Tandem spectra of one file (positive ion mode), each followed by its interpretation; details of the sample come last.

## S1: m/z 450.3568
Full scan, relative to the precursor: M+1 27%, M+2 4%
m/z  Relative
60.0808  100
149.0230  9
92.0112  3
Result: Ion formula probably C27H48NO4+. This scan alone may not settle the call. Eluted at 15.8 min. Collision energy 30.
Assigned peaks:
  149.0230 C8H5O3+
  60.0808 C3H10N+

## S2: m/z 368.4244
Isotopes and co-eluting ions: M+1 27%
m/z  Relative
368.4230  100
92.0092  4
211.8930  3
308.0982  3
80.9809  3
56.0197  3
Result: Ion formula probably C25H54N+. Eluted at 15.9 min. Collision energy 30.

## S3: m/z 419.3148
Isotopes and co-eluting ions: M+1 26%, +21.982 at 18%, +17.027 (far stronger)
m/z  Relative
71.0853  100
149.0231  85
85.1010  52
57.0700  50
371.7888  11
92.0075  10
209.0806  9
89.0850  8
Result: C26H43O4+; most likely C26H42O4 as [M+H]+. No structure assigned. Eluted at 15.9 min. Collision energy 30.
Possible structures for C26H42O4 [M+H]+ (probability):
  0.30 Diisononyl phthalate, CC(C)CCCCCCOC(=O)c1ccccc1C(=O)OCCCCCCC(C)C
  0.05 Bis(3,5,5-trimethylhexyl) phthalate, CC(CCOC(=O)c1ccccc1C(=O)OCCC(C)CC(C)(C)C)CC(C)(C)C
  0.03 bis(2,4-dimethylheptyl) benzene-1,2-dicarboxylate, CCCC(C)CC(C)COC(=O)c1ccccc1C(=O)OCC(C)CC(C)CCC
  0.62 not listed
Assigned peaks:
  209.0806 C11H13O4+
  149.0231 C8H5O3+
  85.1010 C6H13+
  71.0853 C5H11+
  57.0700 C4H9+

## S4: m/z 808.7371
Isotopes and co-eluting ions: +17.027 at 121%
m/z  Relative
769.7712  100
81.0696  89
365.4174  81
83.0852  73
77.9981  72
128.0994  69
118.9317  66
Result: Ion formula probably C50H98NO6+. Eluted at 15.9 min. Collision energy 30.

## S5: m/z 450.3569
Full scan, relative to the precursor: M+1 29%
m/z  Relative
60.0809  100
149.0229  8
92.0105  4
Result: Ion formula probably C27H48NO4+. This scan alone may not settle the call. Eluted at 15.9 min. Collision energy 30.
Assigned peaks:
  149.0229 C8H5O3+
  60.0809 C3H10N+

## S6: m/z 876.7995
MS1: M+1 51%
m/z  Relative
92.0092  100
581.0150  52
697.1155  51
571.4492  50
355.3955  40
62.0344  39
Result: Ion formula probably C55H106NO6+. This scan alone may not settle the call. Some main peaks are unassigned, so the spectrum may be mixed. Eluted at 15.9 min. Collision energy 30.

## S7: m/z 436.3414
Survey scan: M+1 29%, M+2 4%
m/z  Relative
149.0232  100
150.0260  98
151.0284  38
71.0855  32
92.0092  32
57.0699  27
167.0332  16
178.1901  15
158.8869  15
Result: [M+NH4]+ of C26H42O4; a weak lead is Diisononyl phthalate, CC(C)CCCCCCOC(=O)c1ccccc1C(=O)OCCCCCCC(C)C or something close to it. Class: Benzene and substituted derivatives. Eluted at 15.9 min. Collision energy 30.
Possible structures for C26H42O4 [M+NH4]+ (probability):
  0.17 Diisononyl phthalate, CC(C)CCCCCCOC(=O)c1ccccc1C(=O)OCCCCCCC(C)C
  0.05 bis(3,5,5-trimethylhexyl) benzene-1,4-dicarboxylate, CC(CCOC(=O)c1ccc(C(=O)OCCC(C)CC(C)(C)C)cc1)CC(C)(C)C
  0.04 bis(3,5,5-trimethylhexyl) benzene-1,3-dicarboxylate, CC(CCOC(=O)c1cccc(C(=O)OCCC(C)CC(C)(C)C)c1)CC(C)(C)C
  0.03 bis(2-ethylheptyl) benzene-1,2-dicarboxylate, CCCCCC(CC)COC(=O)c1ccccc1C(=O)OCC(CC)CCCCC
  0.03 bis(7-methyloctyl) benzene-1,3-dicarboxylate, CC(C)CCCCCCOC(=O)c1cccc(C(=O)OCCCCCCC(C)C)c1
  0.68 not listed
Assigned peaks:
  167.0332 C8H7O4+
  149.0232 C8H5O3+
  71.0855 C5H11+
  57.0699 C4H9+

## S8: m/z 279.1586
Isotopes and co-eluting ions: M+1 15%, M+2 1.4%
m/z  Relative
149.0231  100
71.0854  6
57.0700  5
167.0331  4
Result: Tentatively MEHP, CCCCC(CC)COC(=O)c1ccccc1C(=O)O (C16H22O4, [M+H]+). Class: Benzene and substituted derivatives. Eluted at 15.9 min. Collision energy 30.
Possible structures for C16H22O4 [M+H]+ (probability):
  0.67 MEHP, CCCCC(CC)COC(=O)c1ccccc1C(=O)O
  0.04 Octyl hydrogen phthalate, CCCCCCCCOC(=O)c1ccccc1C(=O)O
  0.29 not listed
Assigned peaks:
  167.0331 C8H7O4+
  149.0231 C8H5O3+
  71.0854 C5H11+
  57.0700 C4H9+

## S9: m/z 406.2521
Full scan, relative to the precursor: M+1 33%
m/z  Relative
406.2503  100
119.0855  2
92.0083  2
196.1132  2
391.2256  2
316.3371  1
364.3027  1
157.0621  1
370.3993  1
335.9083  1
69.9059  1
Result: Ion formula probably C30H32N+. Eluted at 15.8 min. Collision energy 30.

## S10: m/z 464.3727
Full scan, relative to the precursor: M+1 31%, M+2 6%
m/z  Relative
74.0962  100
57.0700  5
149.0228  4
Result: Ion formula probably C28H50NO4+. Eluted at 15.9 min. Collision energy 30.
Assigned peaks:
  74.0962 C4H12N+
  57.0700 C4H9+

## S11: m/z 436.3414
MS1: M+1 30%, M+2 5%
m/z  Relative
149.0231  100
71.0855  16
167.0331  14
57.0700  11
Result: C26H46NO4+; most likely C26H42O4 as [M+NH4]+. No structure assigned. Class: Benzene and substituted derivatives. Eluted at 16.0 min. Collision energy 30.
Possible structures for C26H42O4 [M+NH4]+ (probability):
  0.11 Dinonyl phthalate, CCCCCCCCCOC(=O)c1ccccc1C(=O)OCCCCCCCCC
  0.05 Octyl decyl phthalate, CCCCCCCCCCOC(=O)c1ccccc1C(=O)OCCCCCCCC
  0.04 1-O-heptyl 2-O-undecyl benzene-1,2-dicarboxylate, CCCCCCCCCCCOC(=O)c1ccccc1C(=O)OCCCCCCC
  0.03 bis(2-ethylheptyl) benzene-1,2-dicarboxylate, CCCCCC(CC)COC(=O)c1ccccc1C(=O)OCC(CC)CCCCC
  0.77 not listed
Assigned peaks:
  167.0331 C8H7O4+
  149.0231 C8H5O3+
  71.0855 C5H11+
  57.0700 C4H9+

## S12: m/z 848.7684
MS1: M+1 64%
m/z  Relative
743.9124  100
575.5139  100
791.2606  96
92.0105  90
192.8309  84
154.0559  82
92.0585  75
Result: Ion formula probably C53H102NO6+. This scan alone may not settle the call. Some main peaks are unassigned, so the spectrum may be mixed. Eluted at 16.0 min. Collision energy 30.

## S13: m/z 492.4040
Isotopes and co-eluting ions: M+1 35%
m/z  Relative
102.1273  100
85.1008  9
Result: Ion formula probably C30H54NO4+. Eluted at 15.9 min. Collision energy 30.
Assigned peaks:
  85.1008 C6H13+

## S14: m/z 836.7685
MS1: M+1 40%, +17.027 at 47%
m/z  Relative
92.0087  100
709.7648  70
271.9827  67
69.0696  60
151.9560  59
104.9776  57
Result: Ion formula probably C52H102NO6+. Some main peaks are unassigned, so the spectrum may be mixed. Eluted at 16.0 min. Collision energy 30.

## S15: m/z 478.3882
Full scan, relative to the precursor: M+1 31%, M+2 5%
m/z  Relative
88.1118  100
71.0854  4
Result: Ion formula probably C29H52NO4+. Eluted at 15.9 min. Collision energy 30.
Assigned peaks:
  88.1118 C5H14N+

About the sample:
Source: Mus musculus
Mass spectrometer: Thermo Q Exactive Orbitrap
Time: 96 h
Dose: 100 uM
Strain: 3T3-L1
Genotype: wild type
Material: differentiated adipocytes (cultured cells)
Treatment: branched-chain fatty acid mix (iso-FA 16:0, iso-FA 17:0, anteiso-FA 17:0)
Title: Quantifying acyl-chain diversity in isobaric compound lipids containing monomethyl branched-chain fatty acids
